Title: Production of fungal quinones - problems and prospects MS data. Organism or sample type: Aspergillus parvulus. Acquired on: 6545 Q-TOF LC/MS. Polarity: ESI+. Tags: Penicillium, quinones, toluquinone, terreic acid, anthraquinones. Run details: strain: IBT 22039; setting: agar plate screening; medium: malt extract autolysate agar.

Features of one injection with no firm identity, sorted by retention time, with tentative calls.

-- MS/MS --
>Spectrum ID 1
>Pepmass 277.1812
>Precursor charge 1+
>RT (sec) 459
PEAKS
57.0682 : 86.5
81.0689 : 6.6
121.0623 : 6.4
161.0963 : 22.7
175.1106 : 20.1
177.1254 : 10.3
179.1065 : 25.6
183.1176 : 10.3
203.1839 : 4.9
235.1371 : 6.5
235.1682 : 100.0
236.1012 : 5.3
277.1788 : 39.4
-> C17H25O3+; most likely C17H24O3 as [M+H]+. No structure assigned. A better scan would help confirm this.
Peak formulas, by exact mass: m/z 277.1788 precursor; m/z 235.1682 C15H23O2+; m/z 179.1065 C11H15O2+; m/z 177.1254 C12H17O+; m/z 175.1106 C12H15O+; m/z 81.0689 C6H9+

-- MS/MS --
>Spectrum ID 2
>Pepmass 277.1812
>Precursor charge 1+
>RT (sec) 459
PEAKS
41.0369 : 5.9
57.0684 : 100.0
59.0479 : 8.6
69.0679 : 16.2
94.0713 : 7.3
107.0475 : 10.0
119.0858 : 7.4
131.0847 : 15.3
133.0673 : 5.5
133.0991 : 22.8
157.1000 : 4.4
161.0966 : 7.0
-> C17H25O3+; most likely C17H24O3 as [M+H]+. No structure assigned.

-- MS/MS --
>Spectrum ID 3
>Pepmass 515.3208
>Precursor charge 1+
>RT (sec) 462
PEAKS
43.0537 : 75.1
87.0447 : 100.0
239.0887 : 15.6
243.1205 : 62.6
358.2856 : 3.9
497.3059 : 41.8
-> Mass differences fit H2O to 497.3059. By mass alone: 43.0537 C3H7+.

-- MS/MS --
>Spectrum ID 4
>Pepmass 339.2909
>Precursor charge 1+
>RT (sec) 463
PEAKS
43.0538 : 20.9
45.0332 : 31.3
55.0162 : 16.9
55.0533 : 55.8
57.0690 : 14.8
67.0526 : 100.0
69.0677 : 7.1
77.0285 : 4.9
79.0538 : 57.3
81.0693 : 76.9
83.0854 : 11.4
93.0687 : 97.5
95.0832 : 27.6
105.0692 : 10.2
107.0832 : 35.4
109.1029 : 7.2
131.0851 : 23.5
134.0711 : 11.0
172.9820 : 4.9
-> Ion formula C21H39O3+; adduct and structure open.
Peak formulas, by exact mass: m/z 134.0711 C9H10O+•; m/z 131.0851 C10H11+; m/z 105.0692 C8H9+; m/z 93.0687 C7H9+; m/z 83.0854 C6H11+; m/z 81.0693 C6H9+; m/z 79.0538 C6H7+; m/z 57.0690 C4H9+; m/z 55.0533 C4H7+; m/z 45.0332 C2H5O+; m/z 43.0538 C3H7+

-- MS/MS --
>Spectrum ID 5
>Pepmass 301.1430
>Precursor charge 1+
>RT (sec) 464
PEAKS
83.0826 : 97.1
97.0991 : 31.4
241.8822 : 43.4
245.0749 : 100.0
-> Ion formula probably C16H22NaO4+. A better scan would help confirm this.

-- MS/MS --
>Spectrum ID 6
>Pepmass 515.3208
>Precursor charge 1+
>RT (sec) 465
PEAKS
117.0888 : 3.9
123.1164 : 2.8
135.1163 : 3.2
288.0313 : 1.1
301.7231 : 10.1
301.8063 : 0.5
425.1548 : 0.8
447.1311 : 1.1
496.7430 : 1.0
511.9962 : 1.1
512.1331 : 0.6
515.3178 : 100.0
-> By mass alone: 135.1163 C10H15+, 123.1164 C9H15+.

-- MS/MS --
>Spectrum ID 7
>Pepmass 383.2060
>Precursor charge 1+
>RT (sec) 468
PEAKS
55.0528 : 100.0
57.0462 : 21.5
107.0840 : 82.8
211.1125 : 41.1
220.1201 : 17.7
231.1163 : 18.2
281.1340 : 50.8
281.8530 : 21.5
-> Ion formula probably C18H32NaO7+. A better scan would help confirm this.

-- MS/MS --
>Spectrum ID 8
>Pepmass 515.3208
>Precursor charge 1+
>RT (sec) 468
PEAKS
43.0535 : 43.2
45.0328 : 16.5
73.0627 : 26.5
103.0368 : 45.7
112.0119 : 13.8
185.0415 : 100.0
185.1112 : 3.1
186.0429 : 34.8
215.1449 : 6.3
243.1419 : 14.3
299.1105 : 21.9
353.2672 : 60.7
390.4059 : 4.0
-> By mass alone: 45.0328 C2H5O+, 43.0535 C3H7+.

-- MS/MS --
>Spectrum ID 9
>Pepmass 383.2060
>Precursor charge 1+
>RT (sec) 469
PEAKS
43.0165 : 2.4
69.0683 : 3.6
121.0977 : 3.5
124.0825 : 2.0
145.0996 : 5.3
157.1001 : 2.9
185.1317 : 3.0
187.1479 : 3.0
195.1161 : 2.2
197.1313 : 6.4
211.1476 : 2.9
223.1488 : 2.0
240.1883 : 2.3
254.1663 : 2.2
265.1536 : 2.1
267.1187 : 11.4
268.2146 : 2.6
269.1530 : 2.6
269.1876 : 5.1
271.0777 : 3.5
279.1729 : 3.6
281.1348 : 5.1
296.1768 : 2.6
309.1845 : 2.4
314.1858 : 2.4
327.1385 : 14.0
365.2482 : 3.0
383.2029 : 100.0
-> Tentatively Tributyl citrate, CCCCOC(=O)CC(O)(CC(=O)OCCCC)C(=O)OCCCC (C18H32O7, [M+Na]+).
Peak formulas, by exact mass: m/z 383.2029 precursor; m/z 327.1385 C14H24NaO7+; m/z 281.1348 C13H22NaO5+; m/z 271.0777 C10H16NaO7+; m/z 267.1187 C12H20NaO5+; m/z 211.1476 C16H19+; m/z 197.1313 C15H17+; m/z 195.1161 C15H15+; m/z 187.1479 C14H19+; m/z 185.1317 C14H17+; m/z 157.1001 C12H13+; m/z 145.0996 C11H13+
Chance of each structure for C18H32O7 [M+Na]+: Tributyl citrate, CCCCOC(=O)CC(O)(CC(=O)OCCCC)C(=O)OCCCC (58%); not listed (42%)

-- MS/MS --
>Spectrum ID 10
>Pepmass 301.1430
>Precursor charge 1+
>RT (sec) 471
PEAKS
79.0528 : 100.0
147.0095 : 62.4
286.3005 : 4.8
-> Ion formula C16H22NaO4+; adduct and structure open. A better scan would help confirm this.
Peak formulas, by exact mass: m/z 79.0528 C6H7+
Chance of each structure for C16H22O4 [M+Na]+: Dibutyl phthalate, CCCCOC(=O)c1ccccc1C(=O)OCCCC (25%); not listed (75%)

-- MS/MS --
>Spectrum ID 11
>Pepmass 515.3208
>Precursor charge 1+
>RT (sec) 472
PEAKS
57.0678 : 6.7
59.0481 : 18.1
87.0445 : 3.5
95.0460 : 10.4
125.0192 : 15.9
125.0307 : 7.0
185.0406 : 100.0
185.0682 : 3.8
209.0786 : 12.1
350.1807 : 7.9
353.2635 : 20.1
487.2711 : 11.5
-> Mass differences fit C6H10O5 to 353.2635. By mass alone: 59.0481 C3H7O+.

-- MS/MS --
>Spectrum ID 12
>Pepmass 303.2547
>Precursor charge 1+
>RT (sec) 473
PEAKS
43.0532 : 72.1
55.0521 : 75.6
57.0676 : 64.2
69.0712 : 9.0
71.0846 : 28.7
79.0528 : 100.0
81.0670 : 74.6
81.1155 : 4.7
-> Ion formula probably C17H35O4+. Some main peaks are unassigned, so the spectrum may be mixed.

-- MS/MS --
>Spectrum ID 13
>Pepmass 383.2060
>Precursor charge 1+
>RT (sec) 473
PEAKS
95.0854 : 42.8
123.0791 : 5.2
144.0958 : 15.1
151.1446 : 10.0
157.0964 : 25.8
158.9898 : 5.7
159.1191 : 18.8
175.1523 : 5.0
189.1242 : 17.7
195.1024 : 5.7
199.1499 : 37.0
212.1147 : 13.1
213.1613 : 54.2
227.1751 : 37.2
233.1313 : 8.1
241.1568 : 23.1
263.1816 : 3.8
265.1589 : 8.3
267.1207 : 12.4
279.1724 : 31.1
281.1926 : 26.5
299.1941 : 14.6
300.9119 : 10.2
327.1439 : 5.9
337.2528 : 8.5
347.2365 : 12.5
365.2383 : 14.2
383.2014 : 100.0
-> Ion formula C18H32NaO7+; adduct and structure open. A better scan would help confirm this.

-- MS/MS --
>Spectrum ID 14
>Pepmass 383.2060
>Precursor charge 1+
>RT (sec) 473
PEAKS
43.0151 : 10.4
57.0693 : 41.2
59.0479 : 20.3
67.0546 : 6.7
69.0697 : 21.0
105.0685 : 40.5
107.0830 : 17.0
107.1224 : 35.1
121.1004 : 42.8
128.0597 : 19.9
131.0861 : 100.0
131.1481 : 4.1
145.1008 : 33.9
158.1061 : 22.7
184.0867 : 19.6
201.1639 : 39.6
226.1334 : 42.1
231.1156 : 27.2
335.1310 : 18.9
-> Ion formula probably C24H31O2S+.
Peak formulas, by exact mass: m/z 231.1156 C18H15+; m/z 226.1334 C16H18O+•; m/z 184.0867 C13H12O+•; m/z 145.1008 C11H13+; m/z 121.1004 C9H13+; m/z 105.0685 C8H9+; m/z 69.0697 C5H9+; m/z 67.0546 C5H7+; m/z 59.0479 C3H7O+; m/z 57.0693 C4H9+
Chance of each structure for C24H30O2S [M+H]+: CC1(C)CCC(C)(C)c2cc(CSc3ccc(CCC(=O)O)cc3)ccc21 (34%); CC12CCC3C(CC=C4CC(O)CCC43C)C1CC(=Cc1cccs1)C2=O (9%); not listed (57%)

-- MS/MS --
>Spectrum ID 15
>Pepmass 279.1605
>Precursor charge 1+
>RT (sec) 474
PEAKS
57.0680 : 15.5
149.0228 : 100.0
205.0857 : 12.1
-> Likely Dibutyl phthalate, CCCCOC(=O)c1ccccc1C(=O)OCCCC or a close isomer (C16H22O4, [M+H]+).
Peak formulas, by exact mass: m/z 149.0228 C8H5O3+
Chance of each structure for C16H22O4 [M+H]+: Dibutyl phthalate, CCCCOC(=O)c1ccccc1C(=O)OCCCC (80%); Diisobutyl phthalate, CC(C)COC(=O)c1ccccc1C(=O)OCC(C)C (7%); not listed (13%)

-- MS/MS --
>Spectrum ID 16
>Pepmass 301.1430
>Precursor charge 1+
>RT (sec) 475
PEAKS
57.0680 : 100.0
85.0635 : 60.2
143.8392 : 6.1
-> C16H22NaO4+; most likely C16H22O4 as [M+Na]+. No structure assigned. Some main peaks are unassigned, so the spectrum may be mixed.

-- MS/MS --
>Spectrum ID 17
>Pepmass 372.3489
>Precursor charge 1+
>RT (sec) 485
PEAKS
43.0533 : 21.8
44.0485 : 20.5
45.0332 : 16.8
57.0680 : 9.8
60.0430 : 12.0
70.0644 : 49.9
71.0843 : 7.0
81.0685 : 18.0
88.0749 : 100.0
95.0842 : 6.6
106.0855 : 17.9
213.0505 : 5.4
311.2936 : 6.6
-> C22H46NO3+; most likely C22H45NO3 as [M+H]+. No structure assigned. Class: Fatty Acyls.
Peak formulas, by exact mass: m/z 311.2936 C20H39O2+; m/z 106.0855 C4H12NO2+; m/z 95.0842 C7H11+; m/z 88.0749 C4H10NO+; m/z 81.0685 C6H9+; m/z 71.0843 C5H11+; m/z 70.0644 C4H8N+; m/z 60.0430 C2H6NO+; m/z 45.0332 C2H5O+; m/z 44.0485 C2H6N+; m/z 43.0533 C3H7+
Chance of each structure for C22H45NO3 [M+H]+: N,N-bis(2-hydroxyethyl)octadecanamide, CCCCCCCCCCCCCCCCCC(=O)N(CCO)CCO (30%); 2-(2-hydroxyethylamino)ethyl octadecanoate, CCCCCCCCCCCCCCCCCC(=O)OCCNCCO (7%); not listed (63%)

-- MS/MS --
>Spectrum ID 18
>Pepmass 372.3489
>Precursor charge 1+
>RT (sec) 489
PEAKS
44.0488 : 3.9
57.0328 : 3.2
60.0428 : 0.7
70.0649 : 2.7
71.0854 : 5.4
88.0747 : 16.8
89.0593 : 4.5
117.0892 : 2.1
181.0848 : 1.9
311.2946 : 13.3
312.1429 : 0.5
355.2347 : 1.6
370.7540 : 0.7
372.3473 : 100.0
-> By mass alone: 89.0593 C4H9O2+, 88.0747 C4H10NO+, 71.0854 C5H11+, 70.0649 C4H8N+, 57.0328 C3H5O+, 44.0488 C2H6N+. Commonly read as 89.0593 (polyethylene glycol unit), 70.0649 (proline immonium), though other structures fit.

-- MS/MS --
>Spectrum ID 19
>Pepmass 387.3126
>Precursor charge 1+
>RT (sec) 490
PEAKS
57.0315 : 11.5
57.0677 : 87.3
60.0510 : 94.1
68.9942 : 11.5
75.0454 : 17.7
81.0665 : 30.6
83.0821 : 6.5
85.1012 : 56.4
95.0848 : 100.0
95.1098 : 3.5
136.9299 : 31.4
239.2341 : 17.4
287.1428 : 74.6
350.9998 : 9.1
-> Ion formula probably C22H43O5+.
